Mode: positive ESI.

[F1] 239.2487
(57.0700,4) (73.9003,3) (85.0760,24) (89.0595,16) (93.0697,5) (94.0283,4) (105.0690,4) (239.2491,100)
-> Ion formula probably C15H31N2+. Retention time: 525 s.
Fragment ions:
57.0700 C4H9+
85.0760 C4H9N2+
93.0697 C7H9+
105.0690 C8H9+
239.2491 C15H31N2+ (precursor)

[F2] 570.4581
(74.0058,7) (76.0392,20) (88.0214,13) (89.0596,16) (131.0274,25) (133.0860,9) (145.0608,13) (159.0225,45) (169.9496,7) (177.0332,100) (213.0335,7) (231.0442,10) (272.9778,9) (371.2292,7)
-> Composition C29H64NO9+; not identified further. A better scan would help confirm this. Retention time: 535 s.

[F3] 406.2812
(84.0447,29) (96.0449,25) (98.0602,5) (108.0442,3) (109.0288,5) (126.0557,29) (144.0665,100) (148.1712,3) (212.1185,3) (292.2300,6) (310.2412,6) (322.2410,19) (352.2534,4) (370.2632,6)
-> Small ions: 98.0602 C5H8NO+, 96.0449 C5H6NO+, 84.0447 C4H6NO+. Possible markers: 84.0447 (glutamate or glutamine fragment). Retention time: 528 s.

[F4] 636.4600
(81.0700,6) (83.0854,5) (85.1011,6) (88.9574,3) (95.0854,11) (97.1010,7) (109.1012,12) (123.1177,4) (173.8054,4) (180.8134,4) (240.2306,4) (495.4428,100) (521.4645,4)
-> Composition C33H67NO8P+; not identified further. A better scan would help confirm this. Retention time: 530 s.

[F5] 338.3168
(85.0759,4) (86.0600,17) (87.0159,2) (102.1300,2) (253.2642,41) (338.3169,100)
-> Ion formula probably C20H40N3O+. Another ion of the same compound would help confirm this. Retention time: 531 s.
Fragment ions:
85.0759 C4H9N2+
86.0600 C4H8NO+
253.2642 C16H33N2+ (loss of C4H7NO)
338.3169 C20H40N3O+ (precursor)

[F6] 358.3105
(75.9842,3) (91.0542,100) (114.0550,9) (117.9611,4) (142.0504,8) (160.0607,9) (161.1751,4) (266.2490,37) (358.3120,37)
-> Ion formula probably C24H40NO+. Retention time: 528 s.
Fragment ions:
91.0542 C7H7+
358.3120 C24H40NO+ (precursor)

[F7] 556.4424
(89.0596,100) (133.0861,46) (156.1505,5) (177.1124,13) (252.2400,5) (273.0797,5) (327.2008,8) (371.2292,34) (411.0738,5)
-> Likely Octaethylene glycol monododecyl ether, CCCCCCCCCCCCOCCOCCOCCOCCOCCOCCOCCOCCO or a close isomer (C28H58O9, [M+NH4]+). Class: Organooxygen compounds. Retention time: 541 s.
Possible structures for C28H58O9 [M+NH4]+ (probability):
Octaethylene glycol monododecyl ether, CCCCCCCCCCCCOCCOCCOCCOCCOCCOCCOCCOCCO, p=0.74
not listed, p=0.26
Fragment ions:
89.0596 C4H9O2+
133.0861 C6H13O3+
177.1124 C8H17O4+
327.2008 C14H31O8+

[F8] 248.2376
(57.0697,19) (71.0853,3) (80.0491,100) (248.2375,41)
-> Likely 1-dodecylpyridin-1-ium, CCCCCCCCCCCC[n+]1ccccc1 or a close isomer (C17H30N, [M]+). Class: Pyridines and derivatives. Retention time: 533 s.
Possible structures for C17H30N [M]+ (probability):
1-dodecylpyridin-1-ium, CCCCCCCCCCCC[n+]1ccccc1, p=0.74
not listed, p=0.26
Fragment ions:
57.0697 C4H9+
80.0491 C5H6N+
248.2375 C17H30N+ (precursor)

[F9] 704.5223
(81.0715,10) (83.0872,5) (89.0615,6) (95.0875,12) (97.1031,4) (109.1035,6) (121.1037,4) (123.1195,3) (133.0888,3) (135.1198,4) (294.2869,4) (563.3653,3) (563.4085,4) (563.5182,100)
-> Likely formula C38H74NO8P ([M+H]+, ion C38H75NO8P+). Class: Glycerophospholipids. Retention time: 530 s.
Possible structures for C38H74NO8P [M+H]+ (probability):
CCCCCCCCCCCCCCCC(=O)OCC(COP(=O)(O)OCCN)OC(=O)CCCCCCCC1CC1CCCCCC, p=0.11
CCCCCCCCCCCCCCCC(=O)OC(COC(=O)CCCCCCCC1CC1CCCCCC)COP(=O)(O)OCCN, p=0.05
not listed, p=0.84
Fragment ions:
563.4085 C30H60O7P+

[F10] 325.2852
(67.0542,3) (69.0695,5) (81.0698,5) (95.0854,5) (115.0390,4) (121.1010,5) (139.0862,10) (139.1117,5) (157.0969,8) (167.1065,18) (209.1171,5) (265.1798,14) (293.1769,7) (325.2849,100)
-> Ion formula probably C19H37N2O2+. Retention time: 539 s.
Possible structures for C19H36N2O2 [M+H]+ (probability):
Jietacin B, C=C[N+]([O-])=NCCCCCCCC(=O)CCCCCCC(C)C, p=0.12
not listed, p=0.88
Fragment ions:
67.0542 C5H7+
69.0695 C5H9+
81.0698 C6H9+
95.0854 C7H11+
121.1010 C9H13+
139.0862 C7H11N2O+
139.1117 C9H15O+
157.0969 C7H13N2O2+
167.1065 C10H15O2+
325.2849 C19H37N2O2+ (precursor)

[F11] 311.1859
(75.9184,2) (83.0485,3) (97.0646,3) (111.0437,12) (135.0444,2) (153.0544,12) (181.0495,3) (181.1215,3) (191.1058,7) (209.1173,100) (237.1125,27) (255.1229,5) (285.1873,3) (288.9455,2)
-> Likely formula C17H26O5 ([M+H]+, ion C17H27O5+). Retention time: 532 s.
Fragment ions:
111.0437 C6H7O2+
153.0544 C8H9O3+
191.1058 C12H15O2+
209.1173 C12H17O3+
237.1125 C13H17O4+ (loss of C4H10O)
255.1229 C13H19O5+ (loss of C4H8)

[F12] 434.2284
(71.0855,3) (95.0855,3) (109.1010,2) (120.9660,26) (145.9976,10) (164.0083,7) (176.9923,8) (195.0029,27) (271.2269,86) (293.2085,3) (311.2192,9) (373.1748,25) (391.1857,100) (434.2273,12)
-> Probably LPE 13:0, C18H38NO7P, as [M+Na]+. Retention time: 546 s.
Fragment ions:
145.9976 C2H6NNaO3P+
164.0083 C2H8NNaO4P+
176.9923 C3H7NaO5P+
195.0029 C3H9NaO6P+
271.2269 C16H31O3+
311.2192 C16H32NaO4+
373.1748 C16H31NaO6P+ (loss of C2H7NO)
391.1857 C16H33NaO7P+ (loss of C2H5N)
434.2273 C18H38NNaO7P+ (precursor)

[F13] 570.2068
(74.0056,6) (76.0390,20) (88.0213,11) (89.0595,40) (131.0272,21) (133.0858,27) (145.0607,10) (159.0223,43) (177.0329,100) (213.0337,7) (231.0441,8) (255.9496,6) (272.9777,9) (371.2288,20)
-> Small ions: 145.0607 C5H9N2O3+, 133.0858 C6H13O3+, 89.0595 C4H9O2+, 76.0390 C2H6NO2+. Possible markers: 133.0858 (polyethylene glycol unit), 89.0595 (polyethylene glycol unit). Retention time: 537 s.

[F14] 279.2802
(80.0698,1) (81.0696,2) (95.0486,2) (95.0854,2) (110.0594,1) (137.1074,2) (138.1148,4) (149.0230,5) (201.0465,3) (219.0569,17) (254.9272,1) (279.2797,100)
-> Small ions: 137.1074 C8H13N2+, 95.0854 C7H11+, 81.0696 C6H9+. Retention time: 543 s.

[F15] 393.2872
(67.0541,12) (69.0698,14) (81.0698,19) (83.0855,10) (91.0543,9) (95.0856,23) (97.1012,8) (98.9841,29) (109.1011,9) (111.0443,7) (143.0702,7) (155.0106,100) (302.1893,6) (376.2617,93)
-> Ion formula probably C21H37N4O3+. A better scan would help confirm this. Retention time: 532 s.

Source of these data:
Organism: Escherichia coli
Acquired on: Orbitrap ID-X
Extract: methanol pellet extraction
Method: Orbitrap ID-X LC-MS/MS
Medium: M20
Data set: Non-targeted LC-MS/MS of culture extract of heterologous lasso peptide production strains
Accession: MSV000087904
